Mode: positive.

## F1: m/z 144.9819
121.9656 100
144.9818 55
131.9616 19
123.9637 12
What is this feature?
Reads as inorganic or metal-containing ion. Elutes at 13.4 min.

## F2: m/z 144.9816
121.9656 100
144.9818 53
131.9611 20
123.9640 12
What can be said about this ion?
Reads as inorganic or metal-containing ion. Elutes at 13.4 min.

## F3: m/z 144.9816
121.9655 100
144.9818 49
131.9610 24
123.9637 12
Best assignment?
Reads as inorganic or metal-containing ion. Elutes at 13.3 min.

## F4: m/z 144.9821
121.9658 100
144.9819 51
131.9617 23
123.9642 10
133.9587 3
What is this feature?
Reads as inorganic or metal-containing ion. Elutes at 13.3 min.

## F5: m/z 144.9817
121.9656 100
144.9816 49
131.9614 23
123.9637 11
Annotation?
Reads as inorganic or metal-containing ion. Elutes at 13.3 min.

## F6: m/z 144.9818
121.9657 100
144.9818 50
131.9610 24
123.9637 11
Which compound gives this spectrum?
Reads as inorganic or metal-containing ion. Elutes at 13.4 min.

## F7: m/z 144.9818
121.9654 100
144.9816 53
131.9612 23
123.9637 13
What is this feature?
Reads as inorganic or metal-containing ion. Elutes at 13.3 min.

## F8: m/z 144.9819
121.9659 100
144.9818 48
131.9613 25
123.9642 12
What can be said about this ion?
Reads as inorganic or metal-containing ion. Elutes at 13.3 min.

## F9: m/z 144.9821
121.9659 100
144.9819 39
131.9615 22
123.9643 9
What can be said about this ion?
Reads as inorganic or metal-containing ion. Elutes at 13.4 min.

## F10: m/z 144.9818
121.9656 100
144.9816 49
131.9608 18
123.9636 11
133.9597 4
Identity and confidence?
Reads as inorganic or metal-containing ion. Elutes at 13.4 min.

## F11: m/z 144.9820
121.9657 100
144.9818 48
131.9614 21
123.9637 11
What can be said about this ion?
Reads as inorganic or metal-containing ion. Elutes at 13.2 min.

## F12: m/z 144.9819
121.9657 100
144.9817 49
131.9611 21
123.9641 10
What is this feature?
Reads as inorganic or metal-containing ion. Elutes at 13.3 min.

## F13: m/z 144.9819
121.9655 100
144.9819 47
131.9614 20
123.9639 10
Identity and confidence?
Reads as inorganic or metal-containing ion. Elutes at 13.3 min.

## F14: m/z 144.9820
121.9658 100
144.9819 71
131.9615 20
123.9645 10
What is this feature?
Reads as inorganic or metal-containing ion. Elutes at 13.3 min.

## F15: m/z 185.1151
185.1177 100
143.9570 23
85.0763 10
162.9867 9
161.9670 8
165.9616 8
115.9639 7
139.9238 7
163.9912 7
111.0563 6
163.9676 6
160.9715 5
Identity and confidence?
No confident match or formula. Elutes at 13.3 min.

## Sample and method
Source: Citrus sinensis
Instrument: maXis 4G
Material: leaf
Strain: Valencia orange
Extract: ethanol
Study: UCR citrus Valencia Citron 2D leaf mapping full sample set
